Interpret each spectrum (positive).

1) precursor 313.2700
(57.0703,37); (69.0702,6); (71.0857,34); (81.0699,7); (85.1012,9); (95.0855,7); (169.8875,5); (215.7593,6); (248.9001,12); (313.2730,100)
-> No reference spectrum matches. No formula scored well. Low-mass fragments fit 95.0855 C7H11+, 85.1012 C6H13+, 81.0699 C6H9+, 71.0857 C5H11+, 69.0702 C5H9+, 57.0703 C4H9+. Elutes at 6.9 min.

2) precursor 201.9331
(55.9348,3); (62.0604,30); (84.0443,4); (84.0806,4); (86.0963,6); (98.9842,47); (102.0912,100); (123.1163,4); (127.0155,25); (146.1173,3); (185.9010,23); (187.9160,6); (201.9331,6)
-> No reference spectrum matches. No formula scored well. Elutes at 0.3 min.

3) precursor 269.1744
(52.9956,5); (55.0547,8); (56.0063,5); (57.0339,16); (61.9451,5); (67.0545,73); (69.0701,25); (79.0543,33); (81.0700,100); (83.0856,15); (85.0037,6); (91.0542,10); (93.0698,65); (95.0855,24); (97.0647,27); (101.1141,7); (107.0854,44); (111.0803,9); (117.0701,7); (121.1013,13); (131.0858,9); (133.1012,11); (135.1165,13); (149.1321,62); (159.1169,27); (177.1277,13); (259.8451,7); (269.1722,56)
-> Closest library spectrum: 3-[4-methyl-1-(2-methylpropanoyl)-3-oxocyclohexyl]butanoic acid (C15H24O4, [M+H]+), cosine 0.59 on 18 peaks; too weak to name it. Tentative formulas, best first: C15H25O4+ (100% of fragment height). Under C15H25O4+: assigned ions: 177.1277 C12H17O+, 159.1169 C12H15+, 149.1321 C11H17+, 135.1165 C10H15+, 133.1012 C10H13+, 131.0858 C10H11+, 121.1013 C9H13+, 117.0701 C9H9+, 111.0803 C7H11O+, 107.0854 C8H11+, 97.0647 C6H9O+, 95.0855 C7H11+, 93.0698 C7H9+, 91.0542 C7H7+, 83.0856 C6H11+, 81.0700 C6H9+, 79.0543 C6H7+, 69.0701 C5H9+, 67.0545 C5H7+, 57.0339 C3H5O+, 55.0547 C4H7+. Elutes at 4.6 min.

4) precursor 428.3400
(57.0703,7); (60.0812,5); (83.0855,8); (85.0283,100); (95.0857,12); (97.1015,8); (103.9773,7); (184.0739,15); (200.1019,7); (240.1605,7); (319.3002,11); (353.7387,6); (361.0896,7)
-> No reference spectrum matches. No formula scored well. Low-mass fragments fit 97.1015 C7H13+, 95.0857 C7H11+, 85.0283 C4H5O2+, 83.0855 C6H11+, 60.0812 C3H10N+, 57.0703 C4H9+. Elutes at 7.5 min.

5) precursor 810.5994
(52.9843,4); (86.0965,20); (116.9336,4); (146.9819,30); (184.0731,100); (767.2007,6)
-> Tentative composition C46H85NO8P+. Elutes at 9.2 min.
Peak formulas, by exact mass: 184.0731 C5H15NO4P+; 86.0965 C5H12N+

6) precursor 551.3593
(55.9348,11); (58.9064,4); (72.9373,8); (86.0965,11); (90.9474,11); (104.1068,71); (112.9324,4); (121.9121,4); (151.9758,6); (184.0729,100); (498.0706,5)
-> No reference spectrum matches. No formula scored well. Low-mass fragments fit 104.1068 C5H14NO+, 86.0965 C5H12N+. Elutes at 7.5 min.

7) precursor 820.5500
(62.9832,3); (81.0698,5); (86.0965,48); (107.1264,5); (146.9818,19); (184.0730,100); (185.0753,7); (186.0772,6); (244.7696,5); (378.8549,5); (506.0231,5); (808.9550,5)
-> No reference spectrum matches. No formula scored well. Low-mass fragments fit 86.0965 C5H12N+, 81.0698 C6H9+. Elutes at 8.3 min.

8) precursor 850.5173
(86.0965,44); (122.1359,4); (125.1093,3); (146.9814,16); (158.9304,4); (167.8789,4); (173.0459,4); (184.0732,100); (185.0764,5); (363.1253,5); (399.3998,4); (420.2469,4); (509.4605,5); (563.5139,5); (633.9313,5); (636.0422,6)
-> Tentative composition C44H78NNaO11P+. Elutes at 8.1 min.
Peak formulas, by exact mass: 420.2469 C18H40NNaO6P+; 146.9814 C2H5NaO4P+; 86.0965 C5H12N+

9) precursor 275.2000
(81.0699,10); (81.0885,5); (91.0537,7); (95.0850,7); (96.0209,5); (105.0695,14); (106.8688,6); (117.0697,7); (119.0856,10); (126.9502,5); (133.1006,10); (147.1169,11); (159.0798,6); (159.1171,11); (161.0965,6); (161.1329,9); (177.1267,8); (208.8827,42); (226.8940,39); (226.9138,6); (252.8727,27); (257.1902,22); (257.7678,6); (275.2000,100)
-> Ion formula C18H27O2+; adduct and structure open. Elutes at 4.5 min.
Peak formulas, by exact mass: 275.2000 C18H27O2+ (precursor); 257.1902 C18H25O+ (loss of H2O); 177.1267 C12H17O+ (loss of C6H10O); 161.1329 C12H17+ (loss of C6H10O2); 161.0965 C11H13O+ (loss of C7H14O); 159.1171 C12H15+ (loss of C6H12O2); 159.0798 C11H11O+ (loss of C7H16O); 147.1169 C11H15+ (loss of C7H12O2); 133.1006 C10H13+ (loss of C8H14O2); 119.0856 C9H11+ (loss of C9H16O2); 117.0697 C9H9+ (loss of C9H18O2); 105.0695 C8H9+ (loss of C10H18O2); 96.0209 C5H4O2+•; 95.0850 C7H11+ (loss of C11H16O2); 91.0537 C7H7+ (loss of C11H20O2); 81.0699 C6H9+ (loss of C12H18O2)

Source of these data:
Source: Mus musculus
Mass spectrometer: Q Exactive
Run details: method: C18 reverse phase, positive ESI, Q Exactive; material: uterus; sex: female; extract: methanol-water (1:1)
Study: ABX 3D Mouse Plates 17-21
Keywords: Antibiotics, mouse models
